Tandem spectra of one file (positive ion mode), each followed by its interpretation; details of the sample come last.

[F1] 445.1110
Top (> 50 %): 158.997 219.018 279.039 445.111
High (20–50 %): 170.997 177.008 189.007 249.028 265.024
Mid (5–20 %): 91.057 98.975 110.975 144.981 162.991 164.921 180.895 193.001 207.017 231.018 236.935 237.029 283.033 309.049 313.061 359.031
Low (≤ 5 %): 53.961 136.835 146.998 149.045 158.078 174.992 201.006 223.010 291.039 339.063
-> Reads as metal adduct ion. Estimated probability 0.57. Observed at 0.3 min.

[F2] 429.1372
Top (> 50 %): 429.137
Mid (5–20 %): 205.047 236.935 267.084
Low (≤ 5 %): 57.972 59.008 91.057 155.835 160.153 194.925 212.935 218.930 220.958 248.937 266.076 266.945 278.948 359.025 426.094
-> Tentative composition C17H26NaO11+. This scan alone may not settle the call. Observed at 0.3 min.

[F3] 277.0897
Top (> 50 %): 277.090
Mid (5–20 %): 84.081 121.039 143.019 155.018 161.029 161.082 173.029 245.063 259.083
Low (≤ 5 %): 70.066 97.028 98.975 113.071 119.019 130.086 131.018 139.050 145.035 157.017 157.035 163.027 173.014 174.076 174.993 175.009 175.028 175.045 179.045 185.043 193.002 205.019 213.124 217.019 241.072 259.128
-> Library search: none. No formula scored well. Mass differences fit CH4O to 245.063. Small ions: 174.076 C7H12NO4+, 161.082 C8H9N4+, 139.050 C6H7N2O2+, 130.086 C6H12NO2+, 113.071 C5H9N2O+, 97.028 C5H5O2+, 84.081 C5H10N+, 70.066 C4H8N+. Observed at 0.3 min.

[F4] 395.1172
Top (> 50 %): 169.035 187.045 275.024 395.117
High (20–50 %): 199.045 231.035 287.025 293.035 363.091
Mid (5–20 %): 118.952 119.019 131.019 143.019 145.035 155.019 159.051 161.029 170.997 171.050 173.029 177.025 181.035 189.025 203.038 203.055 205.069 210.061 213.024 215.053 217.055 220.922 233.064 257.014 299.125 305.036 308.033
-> Tentative composition C13H24NaO12+. This scan alone may not settle the call. Estimated probability 0.71. Observed at 0.3 min.
Peaks: m/z 395.117 C13H24NaO12+ (precursor) | m/z 363.091 C12H20NaO11+ (CH4O lost) | m/z 287.025 C7H11O12+ | m/z 275.024 C6H11O12+ | m/z 257.014 C6H9O11+ | m/z 231.035 C5H11O10+ | m/z 217.055 C5H13O9+ | m/z 215.053 C7H12NaO6+ | m/z 213.024 C5H9O9+ | m/z 203.055 C8H11O6+ | m/z 199.045 C5H11O8+ | m/z 189.025 C3H9O9+ | m/z 187.045 C4H11O8+ | m/z 181.035 C5H9O7+ | m/z 173.029 C3H9O8+ | m/z 171.050 C4H11O7+ | m/z 169.035 C4H9O7+ | m/z 155.019 C3H7O7+ | m/z 143.019 C2H7O7+

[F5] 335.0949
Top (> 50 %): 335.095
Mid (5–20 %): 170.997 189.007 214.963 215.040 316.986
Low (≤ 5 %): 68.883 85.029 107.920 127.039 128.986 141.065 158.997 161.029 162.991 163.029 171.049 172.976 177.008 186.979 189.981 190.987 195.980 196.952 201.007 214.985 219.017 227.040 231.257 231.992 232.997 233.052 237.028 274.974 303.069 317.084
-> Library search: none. No formula scored well. Mass differences fit H2O to 317.084, CH4O to 303.069. Small ions: 127.039 C6H7O3+, 85.029 C4H5O2+. Observed at 0.3 min.

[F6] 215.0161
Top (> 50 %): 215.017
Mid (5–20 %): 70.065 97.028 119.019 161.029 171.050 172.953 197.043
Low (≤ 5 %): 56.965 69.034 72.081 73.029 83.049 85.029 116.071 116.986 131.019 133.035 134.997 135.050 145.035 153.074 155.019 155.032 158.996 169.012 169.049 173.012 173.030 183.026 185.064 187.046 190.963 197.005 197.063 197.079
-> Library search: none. No formula scored well. Mass differences fit H2O to 197.005, CH2O2 to 169.012, HPO3 to 135.050. Small ions: 85.029 C4H5O2+, 73.029 C3H5O2+. Observed at 0.4 min.

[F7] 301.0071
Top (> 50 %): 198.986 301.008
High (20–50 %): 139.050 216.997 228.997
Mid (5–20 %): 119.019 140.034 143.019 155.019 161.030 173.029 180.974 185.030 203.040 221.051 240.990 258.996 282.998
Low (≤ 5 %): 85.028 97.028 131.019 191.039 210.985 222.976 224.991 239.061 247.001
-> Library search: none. No formula scored well. Mass differences fit C2H2O to 258.996, SO3 to 221.051. Observed at 0.4 min.

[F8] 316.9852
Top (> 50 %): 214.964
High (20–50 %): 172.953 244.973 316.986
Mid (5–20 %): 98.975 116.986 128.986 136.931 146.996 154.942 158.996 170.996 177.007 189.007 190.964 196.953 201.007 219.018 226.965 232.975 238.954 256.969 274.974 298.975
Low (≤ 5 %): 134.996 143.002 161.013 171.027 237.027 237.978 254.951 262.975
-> Reads as inorganic or metal-containing ion. Estimated probability 0.80. Observed at 0.4 min.

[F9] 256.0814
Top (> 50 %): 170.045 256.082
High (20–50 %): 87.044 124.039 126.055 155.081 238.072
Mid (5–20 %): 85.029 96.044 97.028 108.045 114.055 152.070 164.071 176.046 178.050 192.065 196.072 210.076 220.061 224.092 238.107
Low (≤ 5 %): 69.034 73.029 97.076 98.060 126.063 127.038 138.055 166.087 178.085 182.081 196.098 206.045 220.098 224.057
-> C11H14NO6+; most likely C11H13NO6 as [M+H]+. No structure assigned. Estimated probability 0.74. Observed at 0.4 min.
Peaks: m/z 256.082 C11H14NO6+ (precursor) | m/z 220.061 C11H10NO4+ (2 H2O lost) | m/z 210.076 C10H12NO4+ (CH2O2 lost) | m/z 206.045 C10H8NO4+ (CH6O2 lost) | m/z 196.072 C10H12O4+• | m/z 192.065 C10H10NO3+ (CH2O2 + H2O lost) | m/z 182.081 C9H12NO3+ (C2H2O3 lost) | m/z 178.050 C9H8NO3+ (C2H6O3 lost) | m/z 170.045 C7H8NO4+ (C4H6O2 lost) | m/z 166.087 C9H12NO2+ (C2H2O4 lost) | m/z 164.071 C9H10NO2+ (C2H4O4 lost) | m/z 152.070 C8H10NO2+ | m/z 138.055 C7H8NO2+ | m/z 127.038 C6H7O3+ | m/z 126.055 C6H8NO2+ | m/z 124.039 C6H6NO2+ | m/z 114.055 C5H8NO2+ | m/z 108.045 C6H6NO+ | m/z 98.060 C5H8NO+ | m/z 97.028 C5H5O2+ | m/z 96.044 C5H6NO+ | m/z 87.044 C4H7O2+ | m/z 85.029 C4H5O2+ | m/z 73.029 C3H5O2+ | m/z 69.034 C4H5O+

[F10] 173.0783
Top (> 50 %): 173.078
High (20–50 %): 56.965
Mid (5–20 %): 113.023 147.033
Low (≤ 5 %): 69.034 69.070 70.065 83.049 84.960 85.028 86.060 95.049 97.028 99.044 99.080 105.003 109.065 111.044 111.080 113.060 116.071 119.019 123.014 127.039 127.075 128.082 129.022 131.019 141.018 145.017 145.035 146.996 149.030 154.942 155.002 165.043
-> Tentative composition C6H14NaO4+. Observed at 0.4 min.

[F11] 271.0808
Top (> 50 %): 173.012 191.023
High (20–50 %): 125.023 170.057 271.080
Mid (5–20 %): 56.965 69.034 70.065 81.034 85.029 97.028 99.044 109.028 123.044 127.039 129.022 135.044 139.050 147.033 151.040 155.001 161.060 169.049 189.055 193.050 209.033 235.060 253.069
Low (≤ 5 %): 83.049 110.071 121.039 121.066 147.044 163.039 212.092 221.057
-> Tentative composition C12H15O7+. This ion alone may not settle the call. Some main peaks are unassigned, so the spectrum may be mixed. Observed at 0.4 min.

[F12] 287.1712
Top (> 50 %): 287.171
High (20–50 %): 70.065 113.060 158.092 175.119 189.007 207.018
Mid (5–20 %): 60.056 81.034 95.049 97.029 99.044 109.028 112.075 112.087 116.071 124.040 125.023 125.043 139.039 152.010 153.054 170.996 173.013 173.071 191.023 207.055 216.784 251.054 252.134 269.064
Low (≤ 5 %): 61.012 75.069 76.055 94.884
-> C12H23N4O4+; most likely C12H22N4O4 as [M+H]+. No structure assigned. Class: Carboxylic acids and derivatives. Estimated probability 0.92. Observed at 0.5 min.
Structure candidates for C12H22N4O4 [M+H]+, most likely first: CC(=O)CCCC(=O)NC(CCCNC(=N)N)C(=O)O (in silico) 0.12 | something else 0.88
Peaks: m/z 287.171 C12H23N4O4+ (precursor) | m/z 252.134 C12H18N3O3+ (H2O + NH3 lost) | m/z 175.119 C6H15N4O2+ | m/z 173.071 C10H9N2O+ | m/z 158.092 C6H12N3O2+ | m/z 153.054 C8H9O3+ | m/z 139.039 C7H7O3+ | m/z 125.023 C6H5O3+ | m/z 124.040 C6H6NO2+ | m/z 116.071 C5H10NO2+ | m/z 113.060 C6H9O2+ | m/z 112.087 C5H10N3+ | m/z 112.075 C6H10NO+ | m/z 109.028 C6H5O2+ | m/z 99.044 C5H7O2+ | m/z 97.029 C5H5O2+ | m/z 95.049 C6H7O+ | m/z 81.034 C5H5O+ | m/z 70.065 C4H8N+

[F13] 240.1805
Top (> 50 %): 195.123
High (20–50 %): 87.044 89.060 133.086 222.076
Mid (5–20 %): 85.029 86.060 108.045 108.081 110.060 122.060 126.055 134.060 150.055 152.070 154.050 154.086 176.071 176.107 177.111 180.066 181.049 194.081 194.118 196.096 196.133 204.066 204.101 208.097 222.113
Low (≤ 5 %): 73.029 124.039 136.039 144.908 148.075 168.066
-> Tentative composition C10H26NO5+. Estimated probability 0.59. Observed at 0.5 min.
Structure candidates for C10H22O5 [M+NH4]+, most likely first: 3,6,9,12-Tetraoxatetradecan-1-ol, CCOCCOCCOCCOCCO 0.10 | something else 0.90
Peaks: m/z 195.123 C8H19O5+ (C2H7N lost) | m/z 177.111 C8H17O4+ (C2H9NO lost) | m/z 89.060 C4H9O2+ | m/z 87.044 C4H7O2+ | m/z 85.029 C4H5O2+

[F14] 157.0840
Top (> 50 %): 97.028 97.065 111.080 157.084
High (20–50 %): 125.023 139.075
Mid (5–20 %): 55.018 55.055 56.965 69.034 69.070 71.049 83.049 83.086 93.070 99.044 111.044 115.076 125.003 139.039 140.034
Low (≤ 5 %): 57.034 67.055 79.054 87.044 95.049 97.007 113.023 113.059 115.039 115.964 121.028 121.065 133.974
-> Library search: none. No formula scored well. Small ions: 139.075 C8H11O2+, 115.076 C6H11O2+, 111.080 C7H11O+, 111.044 C6H7O2+, 99.044 C5H7O2+, 97.065 C6H9O+, 97.028 C5H5O2+, 95.049 C6H7O+, 93.070 C7H9+, 87.044 C4H7O2+, 83.086 C6H11+, 83.049 C5H7O+. Observed at 0.5 min.

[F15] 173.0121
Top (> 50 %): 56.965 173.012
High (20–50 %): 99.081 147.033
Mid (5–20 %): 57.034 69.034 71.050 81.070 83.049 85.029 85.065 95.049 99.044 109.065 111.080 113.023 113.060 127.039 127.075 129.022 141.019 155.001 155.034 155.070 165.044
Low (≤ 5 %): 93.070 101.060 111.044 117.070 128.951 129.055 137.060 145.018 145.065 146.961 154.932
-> Likely calcium adduct ion: CaC5H9O4+. Estimated probability 0.53. Observed at 0.5 min.

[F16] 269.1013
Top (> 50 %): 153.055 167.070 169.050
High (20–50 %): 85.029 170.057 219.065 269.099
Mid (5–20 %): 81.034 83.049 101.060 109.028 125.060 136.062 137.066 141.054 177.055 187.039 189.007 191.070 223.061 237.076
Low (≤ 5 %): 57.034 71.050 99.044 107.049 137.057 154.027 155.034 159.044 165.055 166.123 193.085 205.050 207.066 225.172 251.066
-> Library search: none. Formula candidates: C13H17O6+ (87% of fragment height). The first would be C13H16O6 as [M+H]+. If C13H17O6+: main product ions: 237.076 C12H13O5+, 223.061 C11H11O5+, 219.065 C12H11O4+, 193.085 C11H13O3+, 191.070 C11H11O3+, 187.039 C11H7O3+, 177.055 C10H9O3+, 169.050 C8H9O4+, 167.070 C9H11O3+, 165.055 C9H9O3+, 159.044 C10H7O2+, 155.034 C7H7O4+, 153.055 C8H9O3+, 141.054 C7H9O3+, 125.060 C7H9O2+, 109.028 C6H5O2+, 101.060 C5H9O2+, 85.029 C4H5O2+, 83.049 C5H7O+, 81.034 C5H5O+, 71.050 C4H7O+, 57.034 C3H5O+. Observed at 0.5 min.

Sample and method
Organism or sample type: Homo sapiens
Mass spectrometer: Q Exactive
Study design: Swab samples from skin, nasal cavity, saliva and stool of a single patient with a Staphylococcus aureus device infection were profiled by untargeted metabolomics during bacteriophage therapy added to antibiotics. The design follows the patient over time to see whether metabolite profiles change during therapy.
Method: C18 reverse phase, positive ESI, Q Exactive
Clinical group: Staphylococcus aureus device infection
Material: nasal cavity swab
Time: day 6
Extract: ethanol-water (1:1)
Treatment: bacteriophage therapy with antibiotics
Data set: Bacteriophage
